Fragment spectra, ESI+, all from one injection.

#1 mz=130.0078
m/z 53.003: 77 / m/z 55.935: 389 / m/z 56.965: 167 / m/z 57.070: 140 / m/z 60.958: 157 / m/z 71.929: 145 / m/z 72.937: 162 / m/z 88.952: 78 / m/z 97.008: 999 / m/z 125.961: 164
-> Likely inorganic or metal-containing ion. Estimated probability 0.80. Elutes at 4.6 min.

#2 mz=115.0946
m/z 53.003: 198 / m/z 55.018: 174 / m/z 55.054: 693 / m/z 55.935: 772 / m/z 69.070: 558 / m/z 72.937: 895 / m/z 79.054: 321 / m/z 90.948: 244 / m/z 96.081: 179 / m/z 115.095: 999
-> The ion is C6H12NO+. The selected precursor is its M+1 isotope peak. Estimated probability 0.98. Elutes at 4.6 min.

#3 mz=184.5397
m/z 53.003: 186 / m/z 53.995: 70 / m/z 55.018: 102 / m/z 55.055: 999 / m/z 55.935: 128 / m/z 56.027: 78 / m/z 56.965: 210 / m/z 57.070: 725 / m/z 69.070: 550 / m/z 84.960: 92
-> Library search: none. No confident formula. Elutes at 4.6 min.

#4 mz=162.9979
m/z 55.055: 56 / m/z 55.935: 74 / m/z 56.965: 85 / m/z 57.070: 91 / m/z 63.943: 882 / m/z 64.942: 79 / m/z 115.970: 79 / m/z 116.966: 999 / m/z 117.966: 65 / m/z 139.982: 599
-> Likely inorganic or metal-containing ion. Estimated probability 0.80. Elutes at 4.6 min.

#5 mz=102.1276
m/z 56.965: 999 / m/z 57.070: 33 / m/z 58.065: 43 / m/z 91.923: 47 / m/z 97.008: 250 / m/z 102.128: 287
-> Best ion formula, uncertain: C6H16N+. Some main peaks are unassigned, so the spectrum may be mixed. Elutes at 4.6 min.

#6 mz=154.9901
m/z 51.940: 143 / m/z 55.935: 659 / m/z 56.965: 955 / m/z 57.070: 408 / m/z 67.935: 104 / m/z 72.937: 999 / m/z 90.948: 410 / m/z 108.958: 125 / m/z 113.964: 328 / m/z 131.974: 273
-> Likely inorganic or metal-containing ion. Estimated probability 0.80. Elutes at 4.6 min.

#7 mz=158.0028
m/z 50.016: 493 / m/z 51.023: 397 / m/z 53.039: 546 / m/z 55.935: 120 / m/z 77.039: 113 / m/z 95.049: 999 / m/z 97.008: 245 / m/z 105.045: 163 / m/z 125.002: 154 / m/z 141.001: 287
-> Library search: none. No confident formula. Elutes at 4.6 min.

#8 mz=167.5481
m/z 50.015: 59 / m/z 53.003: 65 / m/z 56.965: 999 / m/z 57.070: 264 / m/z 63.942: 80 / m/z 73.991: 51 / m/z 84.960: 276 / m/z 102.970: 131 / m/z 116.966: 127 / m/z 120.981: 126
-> Likely inorganic or metal-containing ion. Estimated probability 0.80. Elutes at 4.7 min.

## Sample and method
Source: Homo sapiens
Instrument: Q Exactive
Sample: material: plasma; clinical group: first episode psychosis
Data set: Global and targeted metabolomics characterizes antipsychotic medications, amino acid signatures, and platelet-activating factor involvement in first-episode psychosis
